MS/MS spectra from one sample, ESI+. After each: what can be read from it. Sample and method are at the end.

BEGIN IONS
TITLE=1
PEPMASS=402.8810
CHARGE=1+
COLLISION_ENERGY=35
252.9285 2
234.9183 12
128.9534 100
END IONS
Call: Likely inorganic or metal-containing ion. Confidence 0.80. Retention time: 22.9 min.

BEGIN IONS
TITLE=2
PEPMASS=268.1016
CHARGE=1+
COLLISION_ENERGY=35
136.9287 20
136.0616 26
106.0500 100 C3H8NO3+
102.0555 21 C4H8NO2+
92.0151 17
76.0787 19
60.0451 48 C2H6NO+
END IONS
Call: Tentative composition C9H18NO8+. Confidence 0.76. Retention time: 8.4 min.
Candidates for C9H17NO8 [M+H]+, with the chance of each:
- O-(alpha-mannosyl)-serine, NC(COC1OC(CO)C(O)C(O)C1O)C(=O)O 0.09
- NC(=O)C(CO)OC1OC(CO)C(O)C(O)C1O 0.04
- other 0.87

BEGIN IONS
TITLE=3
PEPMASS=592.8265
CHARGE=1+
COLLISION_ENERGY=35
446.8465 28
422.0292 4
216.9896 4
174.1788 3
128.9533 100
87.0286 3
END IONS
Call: Likely inorganic or metal-containing ion. Confidence 0.65. The spectrum may be mixed. Retention time: 23.0 min.

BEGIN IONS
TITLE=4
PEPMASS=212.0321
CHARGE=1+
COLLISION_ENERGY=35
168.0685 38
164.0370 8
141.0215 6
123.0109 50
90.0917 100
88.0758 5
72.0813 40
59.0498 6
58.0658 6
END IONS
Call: Low-mass fragments fit 72.0813 C4H10N+, 59.0498 C3H7O+, 58.0658 C3H8N+. The spectrum may be mixed. Retention time: 24.6 min.

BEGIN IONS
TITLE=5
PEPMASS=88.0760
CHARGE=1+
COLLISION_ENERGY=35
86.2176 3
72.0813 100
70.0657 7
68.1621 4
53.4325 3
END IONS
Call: The ion is C4H10NO+. Retention time: 6.8 min.

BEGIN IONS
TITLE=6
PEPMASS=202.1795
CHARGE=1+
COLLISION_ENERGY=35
202.1801 100 C11H24NO2+ precursor
188.0612 9
102.0915 62 C5H12NO+
96.9740 8
85.0335 10
77.9027 8
64.9278 8
62.0607 23 C2H8NO+
62.0143 8
END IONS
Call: [M+H]+ of C11H23NO2, probably 4-Hydroxy-1-(2-hydroxyethyl)-2,2,6,6-tetramethylpiperidine, CC1(C)CC(O)CC(C)(C)N1CCO. Confidence 0.75. Retention time: 27.7 min.
Candidates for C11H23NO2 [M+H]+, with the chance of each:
- 4-Hydroxy-1-(2-hydroxyethyl)-2,2,6,6-tetramethylpiperidine, CC1(C)CC(O)CC(C)(C)N1CCO 0.75
- other 0.25

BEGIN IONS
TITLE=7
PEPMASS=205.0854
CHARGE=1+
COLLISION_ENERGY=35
190.0503 6
182.3636 4
149.0231 100 C8H5O3+ (loss of C4H8)
114.5592 4
96.4636 4
68.2704 4
57.0703 6 C4H9+
53.7506 3
END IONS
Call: The ion is C12H13O3+. Confidence 1.00. Retention time: 11.9 min.
Candidates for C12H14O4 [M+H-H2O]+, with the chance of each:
- Monobutyl phthalate, CCCCOC(=O)c1ccccc1C(=O)O 0.30
- other 0.70

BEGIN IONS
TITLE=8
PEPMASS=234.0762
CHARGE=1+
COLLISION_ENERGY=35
234.0759 34 C7H17NNaO4S+ precursor
186.0197 12
144.9928 100 C3H6NaO3S+ (loss of C4H11NO)
128.9535 11
112.1186 4
112.0736 15 C4H11NNaO+
112.0620 3
111.8757 3
END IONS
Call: [M+Na]+ of C7H17NO4S; best candidate, uncertain: C[N+](C)(CCO)CCCS(=O)(=O)[O-]. Class: Organic sulfonic acids and derivatives. Confidence 0.52. Retention time: 11.1 min.
Candidates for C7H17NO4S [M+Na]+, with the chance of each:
- C[N+](C)(CCO)CCCS(=O)(=O)[O-] 0.52
- other 0.48

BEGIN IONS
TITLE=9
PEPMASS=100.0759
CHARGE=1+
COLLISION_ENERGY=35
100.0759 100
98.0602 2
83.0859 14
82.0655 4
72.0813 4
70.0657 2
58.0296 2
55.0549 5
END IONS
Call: The ion is C5H10NO+. Retention time: 5.9 min.

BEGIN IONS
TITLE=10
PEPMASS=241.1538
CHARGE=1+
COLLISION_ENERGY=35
241.1542 100 C12H21N2O3+ precursor
214.0749 4
171.1124 28 C8H15N2O2+ (loss of C4H6O)
161.8216 3
148.9346 4
125.1076 12 C7H13N2+
103.9267 3
58.0659 4 C3H8N+
END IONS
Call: Tentative composition C12H21N2O3+. Confidence 0.72. Retention time: 5.3 min.

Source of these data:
Sample origin: Mus musculus
Acquired on: Thermo Q Exactive Orbitrap
This injection: method: HILIC, polarity switching, 13C-glucose tracing; genotype: Akita (diabetic dam); material: placenta; chromatography: HILIC; SeQuant ZIC-HILIC (150 x 2.1mm,5um)
Data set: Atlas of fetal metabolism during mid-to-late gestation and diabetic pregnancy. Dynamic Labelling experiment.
